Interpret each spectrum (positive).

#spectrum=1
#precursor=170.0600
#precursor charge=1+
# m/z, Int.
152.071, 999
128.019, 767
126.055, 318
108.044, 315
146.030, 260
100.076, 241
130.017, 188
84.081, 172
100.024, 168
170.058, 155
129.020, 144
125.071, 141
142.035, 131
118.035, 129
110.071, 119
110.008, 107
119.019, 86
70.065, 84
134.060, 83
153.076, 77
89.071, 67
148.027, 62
By mass alone: 89.071 C3H9N2O+. RT = 18 s

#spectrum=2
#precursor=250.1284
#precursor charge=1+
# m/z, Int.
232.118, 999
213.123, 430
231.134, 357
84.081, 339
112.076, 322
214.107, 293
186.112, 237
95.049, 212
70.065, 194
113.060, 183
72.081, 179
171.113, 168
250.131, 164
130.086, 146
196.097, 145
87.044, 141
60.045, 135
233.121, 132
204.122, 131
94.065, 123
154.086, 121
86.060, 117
Ion C10H20NO6+, likely [M+H]+ of C10H19NO6; structure open. Confidence 0.83. RT = 22 s.
Fragment ions: 250.131 precursor; 232.118 C10H18NO5+; 214.107 C10H16NO4+; 204.122 C9H18NO4+; 196.097 C10H14NO3+; 186.112 C9H16NO3+; 154.086 C8H12NO2+; 130.086 C6H12NO2+; 113.060 C6H9O2+; 112.076 C6H10NO+; 95.049 C6H7O+; 94.065 C6H8N+; 87.044 C4H7O2+; 86.060 C4H8NO+; 84.081 C5H10N+; 72.081 C4H10N+; 70.065 C4H8N+; 60.045 C2H6NO+

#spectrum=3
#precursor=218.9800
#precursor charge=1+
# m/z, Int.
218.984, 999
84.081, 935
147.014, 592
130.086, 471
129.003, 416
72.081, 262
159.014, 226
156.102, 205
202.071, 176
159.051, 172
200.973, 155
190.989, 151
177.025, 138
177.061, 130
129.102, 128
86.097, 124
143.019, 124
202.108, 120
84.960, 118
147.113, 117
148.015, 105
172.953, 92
Likely inorganic or metal-containing ion. A better scan would help confirm this. Confidence 0.78. RT = 16 s

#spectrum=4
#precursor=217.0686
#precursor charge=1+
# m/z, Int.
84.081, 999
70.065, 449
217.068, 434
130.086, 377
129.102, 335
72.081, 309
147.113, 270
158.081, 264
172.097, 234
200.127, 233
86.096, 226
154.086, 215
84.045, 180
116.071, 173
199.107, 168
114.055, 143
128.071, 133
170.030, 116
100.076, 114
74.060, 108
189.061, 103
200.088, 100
By mass alone: 114.055 C5H8NO2+, 84.045 C4H6NO+, 74.060 C3H8NO+, 70.065 C4H8N+. RT = 18 s

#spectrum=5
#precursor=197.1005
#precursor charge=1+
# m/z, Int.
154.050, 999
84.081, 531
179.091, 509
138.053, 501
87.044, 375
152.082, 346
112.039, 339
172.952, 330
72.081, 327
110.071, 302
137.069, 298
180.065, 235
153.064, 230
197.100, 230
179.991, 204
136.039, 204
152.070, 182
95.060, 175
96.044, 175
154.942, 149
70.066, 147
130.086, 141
Ion C6H14N4NaO2+, likely [M+Na]+ of C6H14N4O2; structure open. Confidence 0.97. RT = 16 s.
Fragment ions: 197.100 precursor; 179.091 C6H12N4NaO+; 153.064 C5H10N2NaO2+; 138.053 C5H9NNaO2+; 137.069 C5H10N2NaO+; 112.039 C5H6NO2+; 110.071 C5H8N3+; 96.044 C5H6NO+; 95.060 C5H7N2+; 87.044 C4H7O2+; 84.081 C5H10N+; 72.081 C4H10N+; 70.066 C4H8N+
Chance of each structure for C6H14N4O2 [M+Na]+: Arginine, NC(N)=NCCCC(N)C(=O)O (11%); not listed (89%)

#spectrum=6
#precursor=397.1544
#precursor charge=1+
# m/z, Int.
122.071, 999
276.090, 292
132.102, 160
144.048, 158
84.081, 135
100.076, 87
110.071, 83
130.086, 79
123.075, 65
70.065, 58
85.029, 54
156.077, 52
By mass alone: 85.029 C4H5O2+, 84.081 C5H10N+, 70.065 C4H8N+. RT = 19 s

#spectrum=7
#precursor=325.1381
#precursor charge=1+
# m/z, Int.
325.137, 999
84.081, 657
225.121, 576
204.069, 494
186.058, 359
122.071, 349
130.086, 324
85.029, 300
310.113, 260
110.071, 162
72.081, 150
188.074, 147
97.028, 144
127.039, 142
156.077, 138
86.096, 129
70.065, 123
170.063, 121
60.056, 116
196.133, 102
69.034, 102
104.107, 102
Tentatively Mycosporine glutaminol, COC1=C(NC(CO)CCC(N)=O)CC(O)(CO)CC1=O or a related isomer (C13H22N2O6, [M+Na]+). Another ion of the same compound would help confirm this. Confidence 0.69. RT = 17 s.
Fragment ions: 325.137 precursor; 310.113 C12H19N2NaO6+•; 225.121 C9H18N2NaO3+; 196.133 C11H18NO2+; 130.086 C6H12NO2+; 127.039 C6H7O3+; 104.107 C5H14NO+; 97.028 C5H5O2+; 86.096 C5H12N+; 85.029 C4H5O2+; 84.081 C5H10N+; 72.081 C4H10N+; 70.065 C4H8N+; 69.034 C4H5O+

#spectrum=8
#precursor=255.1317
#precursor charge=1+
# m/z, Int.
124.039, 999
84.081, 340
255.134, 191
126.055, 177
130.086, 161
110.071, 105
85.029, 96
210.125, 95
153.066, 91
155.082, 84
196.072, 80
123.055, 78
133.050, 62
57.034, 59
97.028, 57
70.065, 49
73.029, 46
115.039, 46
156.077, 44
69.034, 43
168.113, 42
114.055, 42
Ion C10H20N2NaO4+, likely [M+Na]+ of C10H20N2O4; structure open. Another ion of the same compound would help confirm this. Confidence 0.75. RT = 20 s.
Fragment ions: 255.134 precursor; 155.082 C7H11N2O2+; 153.066 C7H9N2O2+; 133.050 C5H9O4+; 130.086 C6H12NO2+; 126.055 C6H8NO2+; 124.039 C6H6NO2+; 123.055 C6H7N2O+; 115.039 C5H7O3+; 114.055 C5H8NO2+; 97.028 C5H5O2+; 85.029 C4H5O2+; 84.081 C5H10N+; 73.029 C3H5O2+; 70.065 C4H8N+; 69.034 C4H5O+; 57.034 C3H5O+

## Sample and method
Organism: Mus musculus
Instrument: Q Exactive
Preparation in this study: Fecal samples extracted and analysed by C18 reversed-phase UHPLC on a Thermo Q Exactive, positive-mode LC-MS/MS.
Sample metadata: medium: regular chow diet; treatment: sleep disruption; time: before sleep disruption; method: C18 RP UHPLC, Q Exactive, positive mode; strain: C57BL/6N; material: feces; latitude and longitude as deposited: 42.06 N, 87.67 W
Title: ONR MouseStudy
